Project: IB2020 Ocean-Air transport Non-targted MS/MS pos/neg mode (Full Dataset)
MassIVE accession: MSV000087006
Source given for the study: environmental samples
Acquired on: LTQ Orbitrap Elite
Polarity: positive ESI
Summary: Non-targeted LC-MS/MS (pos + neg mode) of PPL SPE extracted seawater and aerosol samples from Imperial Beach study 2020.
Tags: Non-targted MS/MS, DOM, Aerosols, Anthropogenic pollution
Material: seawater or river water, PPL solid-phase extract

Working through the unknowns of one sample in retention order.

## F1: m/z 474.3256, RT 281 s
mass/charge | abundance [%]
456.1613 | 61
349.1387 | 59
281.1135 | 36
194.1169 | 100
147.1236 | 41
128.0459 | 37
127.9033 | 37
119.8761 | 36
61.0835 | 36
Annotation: Ion formula C21H48NO10+; adduct and structure open. A better scan would help confirm this.

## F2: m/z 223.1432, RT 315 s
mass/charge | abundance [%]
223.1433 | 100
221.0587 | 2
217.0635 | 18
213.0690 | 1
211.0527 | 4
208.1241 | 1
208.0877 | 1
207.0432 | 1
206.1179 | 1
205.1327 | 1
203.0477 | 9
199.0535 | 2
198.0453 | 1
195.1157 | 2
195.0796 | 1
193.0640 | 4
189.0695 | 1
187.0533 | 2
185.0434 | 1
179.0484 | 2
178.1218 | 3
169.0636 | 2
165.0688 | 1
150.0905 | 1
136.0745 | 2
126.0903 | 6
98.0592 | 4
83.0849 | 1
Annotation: Tentative composition C12H19N2O2+. Another ion of the same compound would help confirm this.

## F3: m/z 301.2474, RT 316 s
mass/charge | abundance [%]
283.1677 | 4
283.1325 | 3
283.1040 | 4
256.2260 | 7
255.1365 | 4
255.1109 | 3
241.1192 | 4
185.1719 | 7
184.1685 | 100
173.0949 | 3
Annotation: Tentative composition C16H33N2O3+.
Fragment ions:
- 184.1685 C11H22NO+
- 256.2260 C15H30NO2+

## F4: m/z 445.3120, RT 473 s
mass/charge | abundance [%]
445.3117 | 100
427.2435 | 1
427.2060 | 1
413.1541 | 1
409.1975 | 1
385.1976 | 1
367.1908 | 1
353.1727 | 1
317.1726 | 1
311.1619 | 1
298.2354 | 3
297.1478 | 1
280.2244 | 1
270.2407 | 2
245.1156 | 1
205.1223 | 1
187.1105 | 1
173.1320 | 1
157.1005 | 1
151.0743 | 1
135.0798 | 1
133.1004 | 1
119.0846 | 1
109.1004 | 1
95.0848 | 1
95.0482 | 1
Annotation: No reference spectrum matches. No formula scored well. By mass alone: 157.1005 C12H13+, 151.0743 C9H11O2+, 135.0798 C9H11O+, 133.1004 C10H13+, 119.0846 C9H11+, 109.1004 C8H13+, 95.0848 C7H11+, 95.0482 C6H7O+.

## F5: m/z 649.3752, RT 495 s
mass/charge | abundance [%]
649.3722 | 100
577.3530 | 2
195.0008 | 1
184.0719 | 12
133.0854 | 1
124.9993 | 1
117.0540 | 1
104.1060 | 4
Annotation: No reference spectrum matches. No formula scored well. By mass alone: 133.0854 C6H13O3+, 117.0540 C5H9O3+, 104.1060 C5H14NO+.

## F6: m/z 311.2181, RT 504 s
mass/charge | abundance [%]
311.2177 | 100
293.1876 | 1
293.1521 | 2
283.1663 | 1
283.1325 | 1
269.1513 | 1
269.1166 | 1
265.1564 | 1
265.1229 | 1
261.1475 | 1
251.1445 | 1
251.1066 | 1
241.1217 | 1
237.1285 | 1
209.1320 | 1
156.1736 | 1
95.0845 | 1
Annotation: Tentative composition C16H32NaO4+. Another ion of the same compound would help confirm this.

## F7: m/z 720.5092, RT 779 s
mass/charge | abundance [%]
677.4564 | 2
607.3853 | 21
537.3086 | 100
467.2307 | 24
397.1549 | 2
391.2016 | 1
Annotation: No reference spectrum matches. Candidate ion formulas, none certain: C45H71NO4P+ 0.13.
